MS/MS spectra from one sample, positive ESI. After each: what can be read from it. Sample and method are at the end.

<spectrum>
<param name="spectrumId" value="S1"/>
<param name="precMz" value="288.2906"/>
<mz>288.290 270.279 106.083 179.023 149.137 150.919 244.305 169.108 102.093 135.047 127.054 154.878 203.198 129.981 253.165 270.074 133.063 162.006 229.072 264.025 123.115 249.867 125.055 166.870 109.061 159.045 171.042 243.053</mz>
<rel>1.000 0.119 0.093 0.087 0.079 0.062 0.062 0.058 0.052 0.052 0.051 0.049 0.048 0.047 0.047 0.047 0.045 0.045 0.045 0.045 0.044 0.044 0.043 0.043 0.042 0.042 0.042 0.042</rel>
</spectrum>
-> Tentative composition C17H38NO2+. Elutes at 4.6 min.

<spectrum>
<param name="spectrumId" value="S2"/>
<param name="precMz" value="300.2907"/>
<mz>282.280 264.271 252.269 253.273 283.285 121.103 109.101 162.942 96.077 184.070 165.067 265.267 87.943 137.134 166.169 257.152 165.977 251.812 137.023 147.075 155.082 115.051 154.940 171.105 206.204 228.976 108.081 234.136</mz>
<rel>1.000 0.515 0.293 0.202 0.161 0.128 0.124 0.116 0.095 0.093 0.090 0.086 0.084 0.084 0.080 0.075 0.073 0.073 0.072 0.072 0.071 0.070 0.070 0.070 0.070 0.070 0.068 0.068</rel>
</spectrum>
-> Tentatively the lipid SPB 18:1;O2 (C18H37NO2, [M+H]+). Elutes at 5.5 min.
Peak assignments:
- 108.081: C7H10N+
- 109.101: C8H13+
- 121.103: C9H13+
- 137.134: C10H17+
- 252.269: C17H34N+ (loss of CH4O2)
- 264.271: C18H34N+ (loss of 2 H2O)
- 282.280: C18H36NO+ (loss of H2O)

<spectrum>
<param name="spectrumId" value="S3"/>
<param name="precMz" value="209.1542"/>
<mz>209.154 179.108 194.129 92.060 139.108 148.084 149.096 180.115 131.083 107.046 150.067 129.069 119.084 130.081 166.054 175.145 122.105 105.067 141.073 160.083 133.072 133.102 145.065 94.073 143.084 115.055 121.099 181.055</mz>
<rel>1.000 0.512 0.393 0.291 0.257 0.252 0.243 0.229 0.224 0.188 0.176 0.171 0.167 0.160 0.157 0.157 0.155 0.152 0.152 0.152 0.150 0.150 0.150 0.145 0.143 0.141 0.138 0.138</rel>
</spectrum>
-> Tentative composition C13H21O2+. Some main peaks are unassigned, so the spectrum may be mixed. Elutes at 5.1 min.

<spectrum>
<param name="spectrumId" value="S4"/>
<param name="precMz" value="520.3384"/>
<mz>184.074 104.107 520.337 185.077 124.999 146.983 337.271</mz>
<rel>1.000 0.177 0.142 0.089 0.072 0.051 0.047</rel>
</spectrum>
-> Ion C26H51NO7P+, likely [M+H]+ of C26H50NO7P; structure open. Class: Glycerophospholipids. Elutes at 5.8 min.
Peak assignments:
- 104.107: C5H14NO+
- 124.999: C2H6O4P+
- 146.983: C4H4O4P+
- 184.074: C5H15NO4P+
- 337.271: C21H37O3+
- 520.337: C26H51NO7P+ (precursor)

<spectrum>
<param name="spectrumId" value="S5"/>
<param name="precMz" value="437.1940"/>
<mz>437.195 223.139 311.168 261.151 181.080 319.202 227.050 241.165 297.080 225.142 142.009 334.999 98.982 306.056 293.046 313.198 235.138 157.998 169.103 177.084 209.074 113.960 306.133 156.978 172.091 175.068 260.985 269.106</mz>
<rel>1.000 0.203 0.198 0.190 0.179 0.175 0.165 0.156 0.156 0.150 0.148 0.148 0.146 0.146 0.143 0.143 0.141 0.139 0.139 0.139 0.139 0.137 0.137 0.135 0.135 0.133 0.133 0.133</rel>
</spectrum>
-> Tentative composition C24H30NaO6+. A better scan would help confirm this. Some main peaks are unassigned, so the spectrum may be mixed. Elutes at 4.6 min.

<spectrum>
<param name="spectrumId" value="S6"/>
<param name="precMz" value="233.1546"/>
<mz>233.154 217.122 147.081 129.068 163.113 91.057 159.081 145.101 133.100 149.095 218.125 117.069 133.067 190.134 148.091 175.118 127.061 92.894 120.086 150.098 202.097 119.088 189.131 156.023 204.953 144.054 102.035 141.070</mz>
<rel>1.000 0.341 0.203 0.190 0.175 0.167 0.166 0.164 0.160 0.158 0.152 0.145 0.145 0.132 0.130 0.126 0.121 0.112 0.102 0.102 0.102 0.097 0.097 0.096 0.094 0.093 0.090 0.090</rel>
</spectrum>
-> Tentative composition C15H21O2+. Elutes at 5.1 min.

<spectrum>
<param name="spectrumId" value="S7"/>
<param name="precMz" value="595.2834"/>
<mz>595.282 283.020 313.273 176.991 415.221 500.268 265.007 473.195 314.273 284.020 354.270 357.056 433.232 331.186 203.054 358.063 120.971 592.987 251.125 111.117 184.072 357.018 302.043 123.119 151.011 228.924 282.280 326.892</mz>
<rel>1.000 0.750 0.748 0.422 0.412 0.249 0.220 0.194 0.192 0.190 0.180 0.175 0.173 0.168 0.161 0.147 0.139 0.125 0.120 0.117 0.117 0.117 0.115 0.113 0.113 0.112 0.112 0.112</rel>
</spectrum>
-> Probably LPI 16:0, C25H49O12P, as [M+Na]+. A better scan would help confirm this. Elutes at 5.6 min.
Peak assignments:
- 111.117: C8H15+
- 251.125: C12H20NaO4+
- 313.273: C19H37O3+
- 331.186: C13H32O7P+
- 357.018: C8H15NaO12P+
- 415.221: C19H37NaO6P+
- 433.232: C19H39NaO7P+
- 595.282: C25H49NaO12P+ (precursor)

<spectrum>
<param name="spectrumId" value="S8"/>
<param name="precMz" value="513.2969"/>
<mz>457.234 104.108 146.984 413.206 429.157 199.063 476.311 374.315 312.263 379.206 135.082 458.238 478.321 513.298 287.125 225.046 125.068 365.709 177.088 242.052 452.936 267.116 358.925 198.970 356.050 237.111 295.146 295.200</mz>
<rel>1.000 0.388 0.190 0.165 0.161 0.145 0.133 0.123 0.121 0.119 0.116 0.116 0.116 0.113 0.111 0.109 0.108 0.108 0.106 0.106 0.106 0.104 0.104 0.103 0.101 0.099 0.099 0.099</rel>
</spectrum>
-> Mass differences fit C4H8 to 457.234. Small ions: 104.108 C5H14NO+. Elutes at 5.4 min.

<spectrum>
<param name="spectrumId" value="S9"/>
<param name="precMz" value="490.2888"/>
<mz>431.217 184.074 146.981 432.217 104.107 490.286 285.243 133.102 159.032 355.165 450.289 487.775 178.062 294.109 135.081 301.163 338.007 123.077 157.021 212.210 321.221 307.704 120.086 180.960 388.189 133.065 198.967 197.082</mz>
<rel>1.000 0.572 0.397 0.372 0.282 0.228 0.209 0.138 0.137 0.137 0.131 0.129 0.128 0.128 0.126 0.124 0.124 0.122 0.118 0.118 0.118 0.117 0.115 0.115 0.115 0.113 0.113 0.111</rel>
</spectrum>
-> Probably LPC 14:0, C22H46NO7P, as [M+Na]+. Elutes at 5.0 min.
Peak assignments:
- 104.107: C5H14NO+
- 123.077: C6H12NaO+
- 133.065: C9H9O+
- 133.102: C10H13+
- 135.081: C9H11O+
- 197.082: C10H13O4+
- 285.243: C17H33O3+
- 388.189: C16H32NNaO6P+
- 431.217: C19H37NaO7P+ (loss of C3H9N)
- 432.217: C18H36NNaO7P+ (loss of C4H10)
- 490.286: C22H46NNaO7P+ (precursor)

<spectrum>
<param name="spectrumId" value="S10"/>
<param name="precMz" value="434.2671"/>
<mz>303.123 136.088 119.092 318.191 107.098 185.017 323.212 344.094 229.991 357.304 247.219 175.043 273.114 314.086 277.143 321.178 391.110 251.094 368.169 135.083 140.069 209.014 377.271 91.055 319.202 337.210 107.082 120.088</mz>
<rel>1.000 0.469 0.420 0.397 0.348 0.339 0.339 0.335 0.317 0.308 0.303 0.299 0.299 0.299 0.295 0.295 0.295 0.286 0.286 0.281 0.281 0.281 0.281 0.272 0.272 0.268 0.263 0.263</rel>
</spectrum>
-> The ion is C21H41NO6P+. This ion alone may not settle the call. Elutes at 5.3 min.

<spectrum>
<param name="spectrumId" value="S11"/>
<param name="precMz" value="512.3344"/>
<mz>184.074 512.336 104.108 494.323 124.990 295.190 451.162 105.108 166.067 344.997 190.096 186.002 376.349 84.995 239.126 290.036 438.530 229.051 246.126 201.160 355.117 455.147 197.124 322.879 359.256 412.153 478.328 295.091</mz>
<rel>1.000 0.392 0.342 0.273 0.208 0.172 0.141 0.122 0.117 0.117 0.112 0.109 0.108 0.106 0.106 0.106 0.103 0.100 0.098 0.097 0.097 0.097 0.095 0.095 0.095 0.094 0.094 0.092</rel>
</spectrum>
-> Tentative composition C24H51NO8P+. Elutes at 4.2 min.
Peak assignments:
- 104.108: C5H14NO+
- 239.126: C13H19O4+
- 359.256: C23H35O3+
- 494.323: C24H49NO7P+ (loss of H2O)
- 512.336: C24H51NO8P+ (precursor)

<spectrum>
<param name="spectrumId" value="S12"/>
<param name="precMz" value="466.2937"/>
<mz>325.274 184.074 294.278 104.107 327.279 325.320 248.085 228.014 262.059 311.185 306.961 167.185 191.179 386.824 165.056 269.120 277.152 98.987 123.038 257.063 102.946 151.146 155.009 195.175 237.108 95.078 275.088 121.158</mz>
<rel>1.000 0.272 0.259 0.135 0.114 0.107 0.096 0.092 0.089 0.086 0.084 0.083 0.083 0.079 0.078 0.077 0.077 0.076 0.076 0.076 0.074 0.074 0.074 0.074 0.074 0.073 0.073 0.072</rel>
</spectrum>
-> Tentative composition C22H45NO7P+. Class: Glycerophospholipids. Elutes at 5.7 min.
Peak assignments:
- 104.107: C5H14NO+
- 155.009: C3H8O5P+
- 165.056: C9H9O3+
- 184.074: C5H15NO4P+
- 191.179: C14H23+
- 195.175: C13H23O+
- 294.278: C19H36NO+
- 325.274: C20H37O3+

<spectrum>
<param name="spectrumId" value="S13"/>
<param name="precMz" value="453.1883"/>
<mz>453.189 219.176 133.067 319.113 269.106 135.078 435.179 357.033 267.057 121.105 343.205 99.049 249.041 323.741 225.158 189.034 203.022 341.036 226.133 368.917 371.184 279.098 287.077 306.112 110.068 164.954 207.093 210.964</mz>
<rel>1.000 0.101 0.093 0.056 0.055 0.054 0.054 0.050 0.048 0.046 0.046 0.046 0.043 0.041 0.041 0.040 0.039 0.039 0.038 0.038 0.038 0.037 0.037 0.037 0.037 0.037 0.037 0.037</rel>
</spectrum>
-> Tentative composition C24H30NaO7+. A better scan would help confirm this. Elutes at 4.6 min.

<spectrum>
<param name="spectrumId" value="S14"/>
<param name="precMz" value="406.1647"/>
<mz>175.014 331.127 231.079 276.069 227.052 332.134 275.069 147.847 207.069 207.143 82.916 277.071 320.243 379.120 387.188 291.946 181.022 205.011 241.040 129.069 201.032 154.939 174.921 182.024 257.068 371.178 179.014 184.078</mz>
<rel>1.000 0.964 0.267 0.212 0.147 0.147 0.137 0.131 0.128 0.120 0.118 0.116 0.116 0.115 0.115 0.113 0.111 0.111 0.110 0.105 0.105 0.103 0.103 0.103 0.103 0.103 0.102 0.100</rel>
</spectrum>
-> Unknown. Elutes at 4.9 min.

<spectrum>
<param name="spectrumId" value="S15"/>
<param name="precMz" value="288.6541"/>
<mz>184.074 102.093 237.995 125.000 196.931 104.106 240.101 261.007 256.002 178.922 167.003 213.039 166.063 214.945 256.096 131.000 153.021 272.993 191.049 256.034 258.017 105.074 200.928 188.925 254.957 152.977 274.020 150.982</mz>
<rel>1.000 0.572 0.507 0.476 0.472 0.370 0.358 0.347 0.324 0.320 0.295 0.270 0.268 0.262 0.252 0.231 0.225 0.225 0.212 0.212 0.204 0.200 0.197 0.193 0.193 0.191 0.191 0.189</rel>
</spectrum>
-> Not annotated. Elutes at 5.7 min.

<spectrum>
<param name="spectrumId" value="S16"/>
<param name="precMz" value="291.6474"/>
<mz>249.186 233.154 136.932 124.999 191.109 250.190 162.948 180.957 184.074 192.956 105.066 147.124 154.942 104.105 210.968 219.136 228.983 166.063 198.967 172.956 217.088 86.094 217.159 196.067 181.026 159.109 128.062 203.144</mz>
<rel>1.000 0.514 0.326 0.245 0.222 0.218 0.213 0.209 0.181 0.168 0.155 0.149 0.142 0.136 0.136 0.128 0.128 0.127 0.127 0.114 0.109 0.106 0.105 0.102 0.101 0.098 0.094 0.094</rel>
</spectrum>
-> Unassigned. Elutes at 5.7 min.

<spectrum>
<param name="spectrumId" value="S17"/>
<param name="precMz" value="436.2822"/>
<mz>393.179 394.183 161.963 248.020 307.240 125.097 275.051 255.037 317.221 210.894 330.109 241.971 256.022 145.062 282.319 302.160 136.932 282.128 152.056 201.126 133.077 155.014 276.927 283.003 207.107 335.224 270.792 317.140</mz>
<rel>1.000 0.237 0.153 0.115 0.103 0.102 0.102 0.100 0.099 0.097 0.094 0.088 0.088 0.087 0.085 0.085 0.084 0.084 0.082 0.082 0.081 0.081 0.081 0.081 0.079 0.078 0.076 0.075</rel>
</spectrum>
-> Tentative composition C21H43NO6P+. A better scan would help confirm this. Some main peaks are unassigned, so the spectrum may be mixed. Elutes at 5.8 min.

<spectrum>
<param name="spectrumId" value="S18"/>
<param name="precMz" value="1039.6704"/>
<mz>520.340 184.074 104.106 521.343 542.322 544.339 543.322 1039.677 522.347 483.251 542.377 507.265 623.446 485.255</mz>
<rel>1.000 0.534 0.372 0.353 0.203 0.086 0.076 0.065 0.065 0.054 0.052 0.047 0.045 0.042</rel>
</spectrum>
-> Tentative composition C52H101N2O14P2+. This ion alone may not settle the call. Some main peaks are unassigned, so the spectrum may be mixed. Elutes at 5.7 min.

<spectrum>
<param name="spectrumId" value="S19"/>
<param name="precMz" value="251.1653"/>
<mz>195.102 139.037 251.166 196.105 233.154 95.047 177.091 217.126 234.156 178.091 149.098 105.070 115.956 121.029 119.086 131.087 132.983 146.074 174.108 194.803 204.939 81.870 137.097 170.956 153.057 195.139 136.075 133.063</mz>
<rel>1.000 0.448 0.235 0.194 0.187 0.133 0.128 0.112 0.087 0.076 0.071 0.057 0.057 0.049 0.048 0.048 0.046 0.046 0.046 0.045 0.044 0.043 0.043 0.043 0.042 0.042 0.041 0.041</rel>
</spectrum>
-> Tentative composition C15H23O3+. A better scan would help confirm this. Elutes at 5.1 min.
Peak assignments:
- 105.070: C8H9+
- 119.086: C9H11+
- 121.029: C7H5O2+
- 133.063: C9H9O+
- 137.097: C9H13O+
- 149.098: C10H13O+
- 177.091: C11H13O2+ (loss of C4H10O)
- 195.102: C11H15O3+ (loss of C4H8)
- 195.139: C12H19O2+ (loss of C3H4O)
- 233.154: C15H21O2+ (loss of H2O)
- 251.166: C15H23O3+ (precursor)

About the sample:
Species: Homo sapiens
Acquired on: maXis
Study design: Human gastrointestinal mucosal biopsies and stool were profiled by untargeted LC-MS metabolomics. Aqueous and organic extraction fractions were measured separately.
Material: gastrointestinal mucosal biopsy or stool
Method: organic extract, maXis
Study: Human dataset
Keywords: Human, Gastrointestinal tract
